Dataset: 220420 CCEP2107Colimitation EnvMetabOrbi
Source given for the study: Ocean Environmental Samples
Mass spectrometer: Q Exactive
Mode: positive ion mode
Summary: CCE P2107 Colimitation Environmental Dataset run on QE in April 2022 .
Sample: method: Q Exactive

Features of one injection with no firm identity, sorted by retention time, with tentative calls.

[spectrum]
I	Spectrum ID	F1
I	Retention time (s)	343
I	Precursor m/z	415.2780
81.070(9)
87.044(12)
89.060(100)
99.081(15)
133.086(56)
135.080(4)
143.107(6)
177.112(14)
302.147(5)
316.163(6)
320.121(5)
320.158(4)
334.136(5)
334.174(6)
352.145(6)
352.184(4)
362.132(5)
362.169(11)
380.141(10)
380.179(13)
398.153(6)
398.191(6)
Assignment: Fragments with one fitting formula: 143.107 C8H15O2+, 133.086 C6H13O3+, 99.081 C6H11O+, 89.060 C4H9O2+, 87.044 C4H7O2+, 81.070 C6H9+. Commonly read as 133.086 (polyethylene glycol unit), 89.060 (polyethylene glycol unit), though other structures fit.

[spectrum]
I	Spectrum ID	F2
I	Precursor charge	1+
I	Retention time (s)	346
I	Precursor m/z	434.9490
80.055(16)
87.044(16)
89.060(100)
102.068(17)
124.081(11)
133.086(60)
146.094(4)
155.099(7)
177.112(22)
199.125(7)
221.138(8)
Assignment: Fragments with one fitting formula: 133.086 C6H13O3+, 89.060 C4H9O2+, 87.044 C4H7O2+. Commonly read as 133.086 (polyethylene glycol unit), 89.060 (polyethylene glycol unit), though other structures fit.

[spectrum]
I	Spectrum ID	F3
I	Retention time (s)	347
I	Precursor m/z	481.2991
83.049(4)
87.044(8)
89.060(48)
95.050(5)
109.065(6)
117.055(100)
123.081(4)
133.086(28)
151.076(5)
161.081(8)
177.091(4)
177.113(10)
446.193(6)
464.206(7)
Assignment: Fragments with one fitting formula: 161.081 C7H13O4+, 133.086 C6H13O3+, 117.055 C5H9O3+, 109.065 C7H9O+, 95.050 C6H7O+, 89.060 C4H9O2+, 87.044 C4H7O2+. Commonly read as 133.086 (polyethylene glycol unit), 89.060 (polyethylene glycol unit), though other structures fit.

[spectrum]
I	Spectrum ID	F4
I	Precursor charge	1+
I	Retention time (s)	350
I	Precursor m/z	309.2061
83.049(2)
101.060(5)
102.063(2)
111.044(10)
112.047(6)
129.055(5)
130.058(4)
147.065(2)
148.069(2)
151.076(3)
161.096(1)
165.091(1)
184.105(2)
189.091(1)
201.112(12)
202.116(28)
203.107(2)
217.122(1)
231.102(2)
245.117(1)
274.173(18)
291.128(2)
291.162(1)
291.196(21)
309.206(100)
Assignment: Best ion formula, uncertain: C18H29O4+. The call may need more than this one scan.

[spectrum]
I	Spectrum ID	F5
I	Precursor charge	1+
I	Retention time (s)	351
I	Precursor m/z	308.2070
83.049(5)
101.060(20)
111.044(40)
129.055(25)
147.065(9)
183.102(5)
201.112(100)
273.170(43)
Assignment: Composition C14H30NO6+; not identified further. Likely class: Fatty Acyls.
Fragment ions: 83.049 C5H7O+; 101.060 C5H9O2+; 111.044 C6H7O2+ (loss of C8H23NO4); 129.055 C6H9O3+ (loss of C8H21NO3); 147.065 C6H11O4+ (loss of C8H19NO2); 273.170 C14H25O5+ (loss of H2O + NH3)

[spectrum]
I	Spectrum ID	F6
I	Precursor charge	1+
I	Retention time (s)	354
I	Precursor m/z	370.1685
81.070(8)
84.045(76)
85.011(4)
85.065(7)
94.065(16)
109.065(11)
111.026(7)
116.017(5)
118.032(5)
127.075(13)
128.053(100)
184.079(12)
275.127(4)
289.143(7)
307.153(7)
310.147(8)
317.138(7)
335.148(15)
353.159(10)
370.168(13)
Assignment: Likely formula C18H27NO5S ([M+H]+, ion C18H28NO5S+).
Fragment ions: 81.070 C6H9+; 84.045 C4H6NO+; 85.011 C4H5S+; 85.065 C5H9O+; 94.065 C6H8N+; 109.065 C7H9O+; 111.026 C6H7S+; 116.017 C4H6NOS+; 118.032 C4H8NOS+; 127.075 C7H11O2+; 128.053 C6H10NS+; 184.079 C9H14NOS+ (loss of C9H14O4); 275.127 C16H19O4+ (loss of C2H9NOS); 289.143 C17H21O4+ (loss of CH7NOS); 307.153 C17H23O5+ (loss of CH5NS); 310.147 C16H24NO3S+ (loss of C2H4O2); 370.168 C18H28NO5S+ precursor

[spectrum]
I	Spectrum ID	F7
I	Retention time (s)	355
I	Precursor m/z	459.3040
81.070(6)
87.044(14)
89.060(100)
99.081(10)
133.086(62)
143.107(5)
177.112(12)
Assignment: Fragments with one fitting formula: 143.107 C8H15O2+, 133.086 C6H13O3+, 99.081 C6H11O+, 89.060 C4H9O2+, 87.044 C4H7O2+, 81.070 C6H9+. Commonly read as 133.086 (polyethylene glycol unit), 89.060 (polyethylene glycol unit), though other structures fit.

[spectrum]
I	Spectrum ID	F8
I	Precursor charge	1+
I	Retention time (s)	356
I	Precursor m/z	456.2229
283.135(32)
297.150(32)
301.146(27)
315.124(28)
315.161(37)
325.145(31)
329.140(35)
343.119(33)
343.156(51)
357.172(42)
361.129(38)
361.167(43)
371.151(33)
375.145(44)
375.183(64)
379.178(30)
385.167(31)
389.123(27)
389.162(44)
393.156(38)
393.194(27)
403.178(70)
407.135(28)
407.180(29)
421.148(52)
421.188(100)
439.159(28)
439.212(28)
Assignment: Composition C22H34NO9+; not identified further. This scan alone may not settle the call.

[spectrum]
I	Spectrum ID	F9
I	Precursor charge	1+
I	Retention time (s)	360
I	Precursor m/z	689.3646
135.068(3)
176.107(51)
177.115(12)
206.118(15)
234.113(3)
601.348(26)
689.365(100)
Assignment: Formula candidates: C36H53N2O11+, score 0.29.

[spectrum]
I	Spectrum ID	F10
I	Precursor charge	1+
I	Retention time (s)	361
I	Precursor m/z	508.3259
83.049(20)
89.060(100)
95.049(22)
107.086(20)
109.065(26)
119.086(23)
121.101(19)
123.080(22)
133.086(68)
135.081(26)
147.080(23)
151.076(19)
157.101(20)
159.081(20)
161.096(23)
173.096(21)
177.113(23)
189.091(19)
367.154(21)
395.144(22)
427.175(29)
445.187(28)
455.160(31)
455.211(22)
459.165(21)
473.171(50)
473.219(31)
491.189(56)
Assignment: Fragments with one fitting formula: 173.096 C12H13O+, 161.096 C11H13O+, 157.101 C12H13+, 151.076 C9H11O2+, 147.080 C10H11O+, 135.081 C9H11O+, 133.086 C6H13O3+, 123.080 C8H11O+, 121.101 C9H13+, 119.086 C9H11+, 109.065 C7H9O+, 107.086 C8H11+, 95.049 C6H7O+, 89.060 C4H9O2+, 83.049 C5H7O+. Commonly read as 133.086 (polyethylene glycol unit), 89.060 (polyethylene glycol unit), though other structures fit.

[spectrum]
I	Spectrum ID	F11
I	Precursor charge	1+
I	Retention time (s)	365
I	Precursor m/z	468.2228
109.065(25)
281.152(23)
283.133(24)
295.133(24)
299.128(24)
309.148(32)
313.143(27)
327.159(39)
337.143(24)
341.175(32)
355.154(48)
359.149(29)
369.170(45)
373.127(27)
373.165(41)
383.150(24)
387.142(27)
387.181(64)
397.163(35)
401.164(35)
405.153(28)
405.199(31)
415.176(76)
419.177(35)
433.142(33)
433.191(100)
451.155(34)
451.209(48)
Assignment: Composition C23H34NO9+; not identified further.
Fragment ions: 109.065 C7H9O+; 309.148 C20H21O3+ (loss of C3H13NO6); 327.159 C20H23O4+ (loss of C3H11NO5); 337.143 C21H21O4+ (loss of C2H13NO5); 341.175 C21H25O4+ (loss of C2H9NO5); 355.154 C21H23O5+ (loss of C2H11NO4); 359.149 C20H23O6+ (loss of C3H11NO3); 369.170 C22H25O5+ (loss of CH9NO4); 373.165 C21H25O6+ (loss of C2H9NO3); 383.150 C22H23O6+ (loss of CH11NO3); 387.181 C22H27O6+ (loss of CH7NO3); 405.199 C18H31NO9+•; 415.176 C23H27O7+ (loss of 2 H2O + NH3)

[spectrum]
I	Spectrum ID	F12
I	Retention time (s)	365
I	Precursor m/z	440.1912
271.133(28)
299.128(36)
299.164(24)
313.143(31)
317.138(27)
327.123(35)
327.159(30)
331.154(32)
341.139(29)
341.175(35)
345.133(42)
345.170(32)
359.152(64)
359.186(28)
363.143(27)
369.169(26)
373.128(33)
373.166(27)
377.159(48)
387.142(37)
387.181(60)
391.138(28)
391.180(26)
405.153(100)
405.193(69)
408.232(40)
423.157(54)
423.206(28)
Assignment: Likely formula C21H26O9 ([M+NH4]+, ion C21H30NO9+).
Fragment ions: 271.133 C17H19O3+ (loss of C4H11NO6); 299.128 C18H19O4+ (loss of C3H11NO5); 299.164 C19H23O3+ (loss of C2H7NO6); 313.143 C19H21O4+ (loss of C2H9NO5); 317.138 C18H21O5+ (loss of C3H9NO4); 327.123 C19H19O5+ (loss of C2H11NO4); 327.159 C20H23O4+ (loss of CH7NO5); 331.154 C19H23O5+ (loss of C2H7NO4); 341.139 C20H21O5+ (loss of CH9NO4); 345.133 C19H21O6+ (loss of C2H9NO3); 345.170 C20H25O5+ (loss of CH5NO4); 363.143 C19H23O7+ (loss of C2H7NO2); 373.128 C20H21O7+ (loss of CH9NO2); 377.159 C20H25O7+ (loss of CH5NO2); 391.138 C20H23O8+ (loss of CH7NO)

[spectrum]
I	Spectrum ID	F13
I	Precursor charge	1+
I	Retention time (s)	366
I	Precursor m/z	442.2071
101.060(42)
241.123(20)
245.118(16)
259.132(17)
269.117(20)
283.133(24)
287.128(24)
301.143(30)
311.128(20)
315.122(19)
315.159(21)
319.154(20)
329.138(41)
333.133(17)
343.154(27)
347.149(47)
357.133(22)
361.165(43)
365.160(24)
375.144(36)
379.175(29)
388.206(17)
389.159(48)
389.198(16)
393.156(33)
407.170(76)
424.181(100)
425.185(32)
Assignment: Likely formula C21H28O9 ([M+NH4]+, ion C21H32NO9+).
Fragment ions: 101.060 C5H9O2+; 241.123 C16H17O2+; 245.118 C15H17O3+ (loss of C6H15NO6); 259.132 C16H19O3+ (loss of C5H13NO6); 283.133 C18H19O3+ (loss of C3H13NO6); 301.143 C18H21O4+ (loss of C3H11NO5); 311.128 C19H19O4+ (loss of C2H13NO5); 315.122 C18H19O5+ (loss of C3H13NO4); 315.159 C19H23O4+ (loss of C2H9NO5); 319.154 C18H23O5+ (loss of C3H9NO4); 329.138 C19H21O5+ (loss of C2H11NO4); 333.133 C18H21O6+ (loss of C3H11NO3); 343.154 C20H23O5+ (loss of CH9NO4); 347.149 C19H23O6+ (loss of C2H9NO3); 357.133 C20H21O6+ (loss of CH11NO3); 361.165 C20H25O6+ (loss of CH7NO3); 365.160 C19H25O7+ (loss of C2H7NO2); 375.144 C20H23O7+ (loss of CH9NO2); 379.175 C20H27O7+ (loss of CH5NO2); 389.159 C21H25O7+ (loss of 2 H2O + NH3); 407.170 C21H27O8+ (loss of H2O + NH3)

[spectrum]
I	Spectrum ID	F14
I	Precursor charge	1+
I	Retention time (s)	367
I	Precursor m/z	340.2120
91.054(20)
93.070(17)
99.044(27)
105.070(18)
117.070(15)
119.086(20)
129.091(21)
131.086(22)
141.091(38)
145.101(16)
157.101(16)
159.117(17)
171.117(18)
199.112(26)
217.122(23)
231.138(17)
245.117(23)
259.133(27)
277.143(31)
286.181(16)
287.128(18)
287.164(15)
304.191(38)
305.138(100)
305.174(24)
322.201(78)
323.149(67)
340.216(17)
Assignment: Composition C18H30NO5+; not identified further.
Fragment ions: 91.054 C7H7+; 93.070 C7H9+; 99.044 C5H7O2+; 105.070 C8H9+; 117.070 C9H9+; 119.086 C9H11+; 129.091 C7H13O2+; 131.086 C10H11+; 141.091 C8H13O2+ (loss of C10H17NO3); 145.101 C11H13+ (loss of C7H17NO5); 157.101 C12H13+ (loss of C6H17NO5); 159.117 C12H15+ (loss of C6H15NO5); 171.117 C13H15+ (loss of C5H15NO5); 231.138 C15H19O2+ (loss of C3H11NO3); 245.117 C15H17O3+ (loss of C3H13NO2); 259.133 C16H19O3+ (loss of C2H11NO2); 277.143 C16H21O4+ (loss of C2H9NO); 286.181 C18H24NO2+ (loss of 3 H2O); 287.164 C18H23O3+ (loss of 2 H2O + NH3); 304.191 C18H26NO3+ (loss of 2 H2O); 305.174 C18H25O4+ (loss of H2O + NH3); 322.201 C18H28NO4+ (loss of H2O); 340.216 C18H30NO5+ precursor

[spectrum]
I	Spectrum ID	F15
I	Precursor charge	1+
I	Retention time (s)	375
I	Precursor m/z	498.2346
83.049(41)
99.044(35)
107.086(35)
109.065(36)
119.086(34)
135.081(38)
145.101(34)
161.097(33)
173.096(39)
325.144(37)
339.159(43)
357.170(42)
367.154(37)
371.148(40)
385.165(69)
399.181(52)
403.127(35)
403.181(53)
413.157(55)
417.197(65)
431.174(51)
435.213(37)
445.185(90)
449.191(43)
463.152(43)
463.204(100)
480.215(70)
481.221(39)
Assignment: Likely formula C24H32O10 ([M+NH4]+, ion C24H36NO10+).
Fragment ions: 83.049 C5H7O+; 99.044 C5H7O2+; 107.086 C8H11+; 109.065 C7H9O+; 119.086 C9H11+; 135.081 C9H11O+; 145.101 C11H13+; 161.097 C11H13O+; 173.096 C12H13O+; 339.159 C21H23O4+ (loss of C3H13NO6); 357.170 C21H25O5+ (loss of C3H11NO5); 367.154 C22H23O5+ (loss of C2H13NO5); 385.165 C22H25O6+ (loss of C2H11NO4); 399.181 C23H27O6+ (loss of CH9NO4); 445.185 C24H29O8+ (loss of 2 H2O + NH3)

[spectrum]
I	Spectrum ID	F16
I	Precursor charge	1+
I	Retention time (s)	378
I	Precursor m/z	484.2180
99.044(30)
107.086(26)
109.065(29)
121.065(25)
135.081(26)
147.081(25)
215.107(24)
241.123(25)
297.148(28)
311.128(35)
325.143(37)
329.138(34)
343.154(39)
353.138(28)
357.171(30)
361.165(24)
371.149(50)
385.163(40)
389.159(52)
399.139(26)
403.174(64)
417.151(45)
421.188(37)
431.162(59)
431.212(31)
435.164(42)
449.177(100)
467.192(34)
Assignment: Likely formula C23H30O10 ([M+NH4]+, ion C23H34NO10+).
Fragment ions: 99.044 C5H7O2+; 107.086 C8H11+; 109.065 C7H9O+; 121.065 C8H9O+; 135.081 C9H11O+; 147.081 C10H11O+; 215.107 C14H15O2+; 241.123 C16H17O2+; 325.143 C20H21O4+ (loss of C3H13NO6); 343.154 C20H23O5+ (loss of C3H11NO5); 353.138 C21H21O5+ (loss of C2H13NO5); 357.171 C21H25O5+ (loss of C2H9NO5); 361.165 C20H25O6+ (loss of C3H9NO4); 371.149 C21H23O6+ (loss of C2H11NO4); 389.159 C21H25O7+ (loss of C2H9NO3); 403.174 C22H27O7+ (loss of CH7NO3); 467.192 C23H31O10+ (loss of NH3)

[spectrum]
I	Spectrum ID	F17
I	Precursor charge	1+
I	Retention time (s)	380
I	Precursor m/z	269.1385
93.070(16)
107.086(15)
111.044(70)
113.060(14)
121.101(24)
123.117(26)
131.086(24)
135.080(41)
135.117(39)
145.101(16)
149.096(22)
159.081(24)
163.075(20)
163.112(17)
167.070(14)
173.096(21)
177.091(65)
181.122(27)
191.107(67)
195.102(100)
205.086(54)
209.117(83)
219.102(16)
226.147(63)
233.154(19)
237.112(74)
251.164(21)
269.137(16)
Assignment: Composition C14H21O5+; not identified further. This scan alone may not settle the call.
Fragment ions: 93.070 C7H9+ (loss of C7H12O5); 107.086 C8H11+ (loss of C6H10O5); 111.044 C6H7O2+ (loss of C8H14O3); 113.060 C6H9O2+ (loss of C8H12O3); 121.101 C9H13+ (loss of C5H8O5); 123.117 C9H15+ (loss of C5H6O5); 131.086 C10H11+ (loss of C4H10O5); 135.080 C9H11O+ (loss of C5H10O4); 135.117 C10H15+ (loss of C4H6O5); 145.101 C11H13+ (loss of C3H8O5); 149.096 C10H13O+ (loss of C4H8O4); 159.081 C11H11O+ (loss of C3H10O4); 163.075 C10H11O2+ (loss of C4H10O3); 163.112 C11H15O+ (loss of C3H6O4); 167.070 C9H11O3+ (loss of C5H10O2); 173.096 C12H13O+ (loss of C2H8O4); 177.091 C11H13O2+ (loss of C3H8O3); 181.122 C11H17O2+ (loss of C3H4O3); 191.107 C12H15O2+ (loss of C2H6O3); 195.102 C11H15O3+ (loss of C3H6O2); 205.086 C12H13O3+ (loss of C2H8O2); 209.117 C12H17O3+ (loss of C2H4O2); 219.102 C13H15O3+ (loss of CH6O2); 237.112 C13H17O4+ (loss of CH4O); 269.137 C14H21O5+ precursor

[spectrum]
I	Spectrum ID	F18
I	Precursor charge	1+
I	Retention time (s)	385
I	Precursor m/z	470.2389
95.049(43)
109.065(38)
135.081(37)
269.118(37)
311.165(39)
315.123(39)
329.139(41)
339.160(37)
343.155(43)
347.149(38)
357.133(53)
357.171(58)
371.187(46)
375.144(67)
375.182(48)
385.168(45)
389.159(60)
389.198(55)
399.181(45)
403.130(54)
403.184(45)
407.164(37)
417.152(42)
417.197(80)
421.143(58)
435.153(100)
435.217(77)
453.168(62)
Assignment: Composition C23H36NO9+; not identified further.

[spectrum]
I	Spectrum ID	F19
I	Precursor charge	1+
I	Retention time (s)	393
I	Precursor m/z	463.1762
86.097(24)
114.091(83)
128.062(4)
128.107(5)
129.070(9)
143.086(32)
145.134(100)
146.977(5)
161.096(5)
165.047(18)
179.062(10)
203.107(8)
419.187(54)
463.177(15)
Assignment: Losses from the precursor: CO2 to 419.187. Fragments with one fitting formula: 145.134 C7H17N2O+, 143.086 C11H11+, 129.070 C10H9+, 128.107 C7H14NO+, 114.091 C6H12NO+, 86.097 C5H12N+. Commonly read as 86.097 (leucine or isoleucine immonium), though other structures fit.
